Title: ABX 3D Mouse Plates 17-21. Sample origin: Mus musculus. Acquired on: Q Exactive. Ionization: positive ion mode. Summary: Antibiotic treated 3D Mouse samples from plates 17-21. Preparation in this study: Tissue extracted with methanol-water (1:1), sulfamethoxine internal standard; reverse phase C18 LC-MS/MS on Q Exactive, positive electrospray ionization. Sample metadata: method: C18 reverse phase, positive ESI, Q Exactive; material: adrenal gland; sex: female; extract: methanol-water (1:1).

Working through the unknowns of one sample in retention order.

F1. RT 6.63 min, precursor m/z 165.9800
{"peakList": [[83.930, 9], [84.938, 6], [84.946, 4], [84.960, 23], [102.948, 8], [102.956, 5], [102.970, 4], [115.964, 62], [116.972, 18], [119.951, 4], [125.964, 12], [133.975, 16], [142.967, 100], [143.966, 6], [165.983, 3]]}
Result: Reads as inorganic or metal-containing ion. Confidence 0.80.

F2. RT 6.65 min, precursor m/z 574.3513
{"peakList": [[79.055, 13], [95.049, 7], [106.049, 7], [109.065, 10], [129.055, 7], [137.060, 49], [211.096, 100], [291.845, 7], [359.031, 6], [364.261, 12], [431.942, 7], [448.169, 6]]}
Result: Formula candidates: C29H53NO8P+ 0.51. The first would be C29H52NO8P as [M+H]+. Assuming C29H53NO8P+: main product ions: 364.261 C18H39NO4P+, 211.096 C11H15O4+, 137.060 C8H9O2+, 129.055 C6H9O3+, 109.065 C7H9O+, 106.049 C3H8NO3+, 95.049 C6H7O+, 79.055 C6H7+. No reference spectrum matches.

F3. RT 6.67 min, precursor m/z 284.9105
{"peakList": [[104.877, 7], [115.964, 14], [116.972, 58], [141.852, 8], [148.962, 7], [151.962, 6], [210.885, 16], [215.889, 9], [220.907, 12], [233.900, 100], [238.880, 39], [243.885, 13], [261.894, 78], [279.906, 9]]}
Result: Reads as inorganic or metal-containing ion. Confidence 0.80.

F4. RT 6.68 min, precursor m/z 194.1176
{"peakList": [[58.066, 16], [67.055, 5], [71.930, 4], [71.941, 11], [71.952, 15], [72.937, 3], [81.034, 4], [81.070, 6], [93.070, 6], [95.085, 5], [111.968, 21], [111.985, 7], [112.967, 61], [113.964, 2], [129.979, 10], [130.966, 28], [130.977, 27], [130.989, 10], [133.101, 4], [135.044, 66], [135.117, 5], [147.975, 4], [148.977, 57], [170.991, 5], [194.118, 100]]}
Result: Tentative composition C11H16NO2+. Much of the strong signal is not assigned to this ion.

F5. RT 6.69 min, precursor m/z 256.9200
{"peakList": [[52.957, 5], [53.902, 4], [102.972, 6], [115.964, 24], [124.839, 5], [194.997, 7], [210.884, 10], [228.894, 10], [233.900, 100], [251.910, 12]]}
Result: Reads as inorganic or metal-containing ion. Confidence 0.80.

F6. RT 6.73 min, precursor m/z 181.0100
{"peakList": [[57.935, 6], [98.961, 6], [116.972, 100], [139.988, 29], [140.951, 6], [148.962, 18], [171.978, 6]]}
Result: Reads as inorganic or metal-containing ion. Confidence 0.80.

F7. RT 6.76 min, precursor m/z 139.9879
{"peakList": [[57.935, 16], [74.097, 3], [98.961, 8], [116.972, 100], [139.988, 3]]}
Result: Reads as inorganic or metal-containing ion. This scan alone may not settle the call. Confidence 0.78.

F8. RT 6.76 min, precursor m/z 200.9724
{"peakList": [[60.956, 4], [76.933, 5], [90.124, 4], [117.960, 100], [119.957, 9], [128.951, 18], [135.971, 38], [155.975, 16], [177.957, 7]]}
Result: Reads as inorganic or metal-containing ion. Confidence 0.80.

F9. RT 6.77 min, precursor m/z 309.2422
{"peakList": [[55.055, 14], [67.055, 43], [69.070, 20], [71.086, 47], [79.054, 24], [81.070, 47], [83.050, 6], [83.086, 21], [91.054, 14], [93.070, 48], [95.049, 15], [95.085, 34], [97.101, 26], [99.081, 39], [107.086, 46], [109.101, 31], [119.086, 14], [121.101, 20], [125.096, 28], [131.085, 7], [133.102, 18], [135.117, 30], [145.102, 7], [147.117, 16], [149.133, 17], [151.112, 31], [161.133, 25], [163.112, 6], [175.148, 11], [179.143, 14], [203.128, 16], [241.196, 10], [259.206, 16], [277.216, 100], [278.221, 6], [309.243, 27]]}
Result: Likely the lipid FA 18:3;O methyl ester (C19H32O3, [M+H]+). Confidence 0.74.
Annotated peaks: 309.243: C19H33O3+ precursor; 277.216: C18H29O2+ loss of CH4O; 259.206: C18H27O+ loss of CH6O2; 179.143: C12H19O+; 175.148: C13H19+; 163.112: C11H15O+; 161.133: C12H17+; 151.112: C10H15O+; 149.133: C11H17+; 147.117: C11H15+; 145.102: C11H13+; 135.117: C10H15+; 133.102: C10H13+; 131.085: C10H11+; 125.096: C8H13O+; 121.101: C9H13+; 119.086: C9H11+; 109.101: C8H13+; 107.086: C8H11+; 99.081: C6H11O+; 97.101: C7H13+; 95.085: C7H11+; 95.049: C6H7O+; 93.070: C7H9+; 91.054: C7H7+; 83.086: C6H11+; 83.050: C5H7O+; 81.070: C6H9+; 79.054: C6H7+; 71.086: C5H11+; 69.070: C5H9+; 67.055: C5H7+; 55.055: C4H7+

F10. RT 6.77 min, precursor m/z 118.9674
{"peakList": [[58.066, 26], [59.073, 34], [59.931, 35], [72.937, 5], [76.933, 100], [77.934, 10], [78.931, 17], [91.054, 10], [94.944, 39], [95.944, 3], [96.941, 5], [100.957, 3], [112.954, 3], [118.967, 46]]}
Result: Reads as inorganic or metal-containing ion. Confidence 0.80.

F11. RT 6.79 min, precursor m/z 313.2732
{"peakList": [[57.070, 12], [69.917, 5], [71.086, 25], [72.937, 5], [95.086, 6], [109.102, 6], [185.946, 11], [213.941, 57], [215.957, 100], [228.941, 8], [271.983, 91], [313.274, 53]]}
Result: Tentative composition C19H37O3+. This scan alone may not settle the call. Much of the strong signal is not assigned to this ion.

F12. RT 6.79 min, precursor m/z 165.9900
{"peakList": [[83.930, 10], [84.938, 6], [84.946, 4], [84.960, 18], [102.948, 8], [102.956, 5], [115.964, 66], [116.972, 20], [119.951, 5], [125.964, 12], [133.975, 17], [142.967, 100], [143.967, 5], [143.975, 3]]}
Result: Reads as inorganic or metal-containing ion. Confidence 0.80.

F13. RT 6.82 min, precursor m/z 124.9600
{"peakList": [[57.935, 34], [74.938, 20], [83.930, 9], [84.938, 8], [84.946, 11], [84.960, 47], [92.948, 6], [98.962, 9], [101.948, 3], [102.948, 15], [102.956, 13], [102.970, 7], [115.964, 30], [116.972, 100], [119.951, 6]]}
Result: Reads as inorganic or metal-containing ion. Confidence 0.80.

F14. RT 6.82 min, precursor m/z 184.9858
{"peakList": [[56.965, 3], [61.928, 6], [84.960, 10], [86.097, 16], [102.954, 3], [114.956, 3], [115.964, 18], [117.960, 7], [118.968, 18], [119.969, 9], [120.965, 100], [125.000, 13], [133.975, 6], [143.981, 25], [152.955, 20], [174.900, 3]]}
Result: Reads as inorganic or metal-containing ion. Confidence 0.80.

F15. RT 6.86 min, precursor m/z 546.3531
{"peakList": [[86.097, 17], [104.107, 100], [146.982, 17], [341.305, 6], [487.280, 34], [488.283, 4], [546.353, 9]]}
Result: Likely formula C26H54NO7P ([M+Na]+, ion C26H54NNaO7P+). Confidence 0.99.
Annotated peaks: 546.353: C26H54NNaO7P+ precursor; 487.280: C23H45NaO7P+ loss of C3H9N; 341.305: C21H41O3+; 146.982: C2H5NaO4P+; 104.107: C5H14NO+; 86.097: C5H12N+
